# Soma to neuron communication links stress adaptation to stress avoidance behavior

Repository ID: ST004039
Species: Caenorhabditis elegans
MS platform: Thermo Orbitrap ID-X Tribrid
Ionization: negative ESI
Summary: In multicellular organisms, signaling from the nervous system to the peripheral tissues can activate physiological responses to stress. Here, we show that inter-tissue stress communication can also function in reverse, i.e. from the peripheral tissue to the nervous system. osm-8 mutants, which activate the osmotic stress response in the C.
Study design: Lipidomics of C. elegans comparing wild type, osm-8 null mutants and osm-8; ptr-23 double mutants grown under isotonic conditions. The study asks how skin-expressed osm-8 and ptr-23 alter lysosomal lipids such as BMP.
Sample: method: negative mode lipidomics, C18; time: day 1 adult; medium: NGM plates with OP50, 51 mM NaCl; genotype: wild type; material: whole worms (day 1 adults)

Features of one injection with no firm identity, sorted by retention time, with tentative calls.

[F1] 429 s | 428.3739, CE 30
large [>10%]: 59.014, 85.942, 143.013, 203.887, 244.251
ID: Tentative composition C25H50NO4-.

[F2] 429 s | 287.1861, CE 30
large [>10%]: 59.014 [C2H3O2-], 227.974 | small [<10%]: 87.009 [C3H3O3-], 97.066 [C6H9O-], 113.061, 159.921, 185.963, 203.974, 228.980, 257.092
ID: Tentative composition C15H27O5-. This ion alone may not settle the call. The spectrum may be mixed.

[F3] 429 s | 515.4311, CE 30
large [>10%]: 59.014 [C2H3O2-], 61.988, 158.420, 173.361, 173.633, 318.868
ID: Tentative composition C30H59O6-. The spectrum may be mixed.

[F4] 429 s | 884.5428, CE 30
large [>10%]: 95.304, 145.309, 301.217 [C20H29O2-], 810.511 | small [<10%]: 100.677
ID: Tentatively the lipid PC 40:10 (C48H76NO8P, [M+CH3COO]-). This scan alone may not settle the call.

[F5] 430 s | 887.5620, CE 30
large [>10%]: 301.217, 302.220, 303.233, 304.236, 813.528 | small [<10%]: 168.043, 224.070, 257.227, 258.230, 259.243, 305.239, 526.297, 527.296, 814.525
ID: Lipid PC 40:9 (C48H78NO8P, [M+CH3COO]-); chains and positions are not fixed. What was isolated is the M+1 isotope of that ion.

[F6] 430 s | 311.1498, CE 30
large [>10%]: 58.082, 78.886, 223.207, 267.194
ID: Tentative composition C16H23O6-. This ion alone may not settle the call. The spectrum may be mixed.

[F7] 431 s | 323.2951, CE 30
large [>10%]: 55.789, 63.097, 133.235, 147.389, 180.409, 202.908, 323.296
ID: Tentative composition C21H39O2-. This ion alone may not settle the call.

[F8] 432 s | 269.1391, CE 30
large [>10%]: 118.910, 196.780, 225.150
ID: Tentative composition C14H21O5-. The spectrum may be mixed.
